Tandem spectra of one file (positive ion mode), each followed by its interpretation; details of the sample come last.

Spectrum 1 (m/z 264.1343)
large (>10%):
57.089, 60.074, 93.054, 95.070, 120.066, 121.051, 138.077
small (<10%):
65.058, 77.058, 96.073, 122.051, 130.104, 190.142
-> Fragments with one fitting formula: 93.054 C3H9O3+. Formula candidates: C13H18N3O3+, score 0.15. RT = 1.3 min

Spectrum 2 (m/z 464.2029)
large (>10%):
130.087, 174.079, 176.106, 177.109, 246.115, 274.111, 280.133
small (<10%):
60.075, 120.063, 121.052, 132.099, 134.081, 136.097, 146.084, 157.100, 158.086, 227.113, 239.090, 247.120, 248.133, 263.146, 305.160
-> Fragments with one fitting formula: 134.081 C5H12NO3+, 130.087 C6H12NO2+. RT = 1.3 min

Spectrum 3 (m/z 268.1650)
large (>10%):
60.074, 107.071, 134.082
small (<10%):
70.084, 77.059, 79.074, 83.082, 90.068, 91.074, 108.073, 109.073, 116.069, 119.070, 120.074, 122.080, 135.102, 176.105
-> Ion formula probably C16H23NNaO+. Another ion of the same compound would help confirm this. Confidence 0.89. RT = 1.1 min

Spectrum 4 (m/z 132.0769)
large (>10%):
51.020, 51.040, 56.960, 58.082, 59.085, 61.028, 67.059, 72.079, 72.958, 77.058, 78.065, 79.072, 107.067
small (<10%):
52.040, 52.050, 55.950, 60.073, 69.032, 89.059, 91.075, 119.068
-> Fragments with one fitting formula: 91.075 C4H11O2+, 89.059 C4H9O2+, 61.028 C2H5O2+. RT = 1.2 min

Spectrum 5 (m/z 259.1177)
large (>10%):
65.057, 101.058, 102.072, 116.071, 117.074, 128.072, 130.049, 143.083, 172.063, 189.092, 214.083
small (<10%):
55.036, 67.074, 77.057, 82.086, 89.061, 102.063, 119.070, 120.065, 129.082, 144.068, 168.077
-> Fragments with one fitting formula: 120.065 C4H10NO3+, 119.070 C5H11O3+, 116.071 C5H10NO2+, 89.061 C4H9O2+. RT = 1.7 min

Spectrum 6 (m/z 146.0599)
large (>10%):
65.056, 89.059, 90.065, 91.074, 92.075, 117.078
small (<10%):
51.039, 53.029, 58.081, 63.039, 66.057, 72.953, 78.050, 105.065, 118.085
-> No annotation. RT = 1.5 min

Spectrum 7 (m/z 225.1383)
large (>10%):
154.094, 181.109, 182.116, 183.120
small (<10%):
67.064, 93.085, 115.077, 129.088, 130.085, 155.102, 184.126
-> Composition C15H17N2+; not identified further. This scan alone may not settle the call. Some main peaks are unassigned, so the spectrum may be mixed. RT = 1.6 min

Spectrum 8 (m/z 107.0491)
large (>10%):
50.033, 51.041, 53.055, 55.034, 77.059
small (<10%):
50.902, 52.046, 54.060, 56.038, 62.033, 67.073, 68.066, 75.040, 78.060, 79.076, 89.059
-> Ion formula probably C7H7O+. Some main peaks are unassigned, so the spectrum may be mixed. RT = 1.1 min

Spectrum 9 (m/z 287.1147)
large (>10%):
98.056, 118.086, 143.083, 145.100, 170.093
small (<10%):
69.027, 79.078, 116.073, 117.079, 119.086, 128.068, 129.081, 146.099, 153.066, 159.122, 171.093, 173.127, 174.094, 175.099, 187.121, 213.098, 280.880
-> Fragments with one fitting formula: 118.086 C5H12NO2+. Formula candidates: C12H20N2O4P+, score 0.16. RT = 1.5 min

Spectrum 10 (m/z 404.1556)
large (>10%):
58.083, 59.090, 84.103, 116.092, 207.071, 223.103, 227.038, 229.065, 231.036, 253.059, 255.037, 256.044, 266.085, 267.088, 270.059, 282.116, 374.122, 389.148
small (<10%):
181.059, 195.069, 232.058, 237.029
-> Not annotated. RT = 1.6 min

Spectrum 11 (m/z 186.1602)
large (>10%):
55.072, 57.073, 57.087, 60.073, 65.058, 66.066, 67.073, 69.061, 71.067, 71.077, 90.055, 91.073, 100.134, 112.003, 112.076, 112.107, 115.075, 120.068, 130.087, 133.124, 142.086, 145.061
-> Unassigned. RT = 1.3 min

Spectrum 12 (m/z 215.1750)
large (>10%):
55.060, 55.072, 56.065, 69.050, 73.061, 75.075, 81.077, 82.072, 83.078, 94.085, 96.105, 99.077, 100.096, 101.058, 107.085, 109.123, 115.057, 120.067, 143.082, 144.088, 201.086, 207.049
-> Fragments with one fitting formula: 107.085 C8H11+. RT = 1.2 min

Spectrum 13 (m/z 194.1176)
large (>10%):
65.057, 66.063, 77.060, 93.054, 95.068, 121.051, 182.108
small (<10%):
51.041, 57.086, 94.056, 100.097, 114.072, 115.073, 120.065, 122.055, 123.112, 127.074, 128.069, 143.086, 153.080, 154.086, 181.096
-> Unknown. RT = 1.3 min

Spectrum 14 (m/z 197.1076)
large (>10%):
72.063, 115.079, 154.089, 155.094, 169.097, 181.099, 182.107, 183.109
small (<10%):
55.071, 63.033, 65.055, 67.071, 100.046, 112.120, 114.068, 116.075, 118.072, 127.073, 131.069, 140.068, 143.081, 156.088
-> Composition C13H13N2+; not identified further. This scan alone may not settle the call. Some main peaks are unassigned, so the spectrum may be mixed. RT = 1.3 min

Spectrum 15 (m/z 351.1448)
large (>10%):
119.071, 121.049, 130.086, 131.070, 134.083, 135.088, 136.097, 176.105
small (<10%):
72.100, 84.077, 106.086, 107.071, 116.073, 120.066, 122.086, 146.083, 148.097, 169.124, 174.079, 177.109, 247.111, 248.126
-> Fragments with one fitting formula: 148.097 C6H14NO3+, 136.097 C5H14NO3+, 106.086 C4H12NO2+. RT = 1.2 min

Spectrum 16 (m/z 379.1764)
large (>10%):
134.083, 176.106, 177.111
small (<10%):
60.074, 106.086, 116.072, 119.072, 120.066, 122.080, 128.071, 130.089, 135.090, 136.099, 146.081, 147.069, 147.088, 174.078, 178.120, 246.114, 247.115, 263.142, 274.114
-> Fragments with one fitting formula: 146.081 C6H12NO3+, 106.086 C4H12NO2+. Formula candidates: C19H28N2O4P+, score 0.17. RT = 1.7 min

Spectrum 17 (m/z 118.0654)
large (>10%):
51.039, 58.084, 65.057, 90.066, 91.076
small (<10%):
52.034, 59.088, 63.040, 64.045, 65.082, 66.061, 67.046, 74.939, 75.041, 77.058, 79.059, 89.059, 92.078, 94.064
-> Composition C8H8N+; not identified further. This scan alone may not settle the call. Some main peaks are unassigned, so the spectrum may be mixed. RT = 1.6 min

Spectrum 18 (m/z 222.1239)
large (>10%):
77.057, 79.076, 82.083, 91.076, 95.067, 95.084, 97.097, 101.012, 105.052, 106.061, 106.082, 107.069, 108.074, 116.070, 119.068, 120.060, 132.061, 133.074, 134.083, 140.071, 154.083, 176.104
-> Fragments with one fitting formula: 116.070 C5H10NO2+, 91.076 C4H11O2+. Formula candidates: C11H16N3O2+, score 0.17. RT = 1.1 min

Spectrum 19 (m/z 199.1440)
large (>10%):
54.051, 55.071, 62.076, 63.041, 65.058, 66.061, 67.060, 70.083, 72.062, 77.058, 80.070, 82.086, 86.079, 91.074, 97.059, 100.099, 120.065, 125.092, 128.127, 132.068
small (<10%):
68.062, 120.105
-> Fragments with one fitting formula: 77.058 C3H9O2+. RT = 1.4 min

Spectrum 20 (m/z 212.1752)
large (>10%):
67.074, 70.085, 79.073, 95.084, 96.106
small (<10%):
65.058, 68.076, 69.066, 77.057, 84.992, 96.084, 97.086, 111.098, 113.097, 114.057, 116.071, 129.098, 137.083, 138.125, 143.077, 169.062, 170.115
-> Ion formula probably C11H22N3O+. This scan alone may not settle the call. Some main peaks are unassigned, so the spectrum may be mixed. RT = 1.4 min

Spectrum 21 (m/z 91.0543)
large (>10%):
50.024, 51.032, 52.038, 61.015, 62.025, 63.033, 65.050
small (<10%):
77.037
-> Ion formula probably C7H7+. This scan alone may not settle the call. Some main peaks are unassigned, so the spectrum may be mixed. RT = 1.6 min

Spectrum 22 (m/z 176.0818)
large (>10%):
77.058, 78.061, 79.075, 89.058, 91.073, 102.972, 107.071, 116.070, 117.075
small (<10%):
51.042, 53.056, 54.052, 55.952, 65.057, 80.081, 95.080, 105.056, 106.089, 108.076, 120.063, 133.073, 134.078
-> Unassigned. RT = 1.1 min

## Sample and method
Species named by the depositors: Marine sponges, algae and tunicates
Study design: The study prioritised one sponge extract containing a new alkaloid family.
Extract: n-BuOH partition of EtOH extract
Method: UPLC-QTOF MS/MS, Agilent 6545
Material: marine sponge n-BuOH extract
Dataset: Marine Specimens Lab
Repository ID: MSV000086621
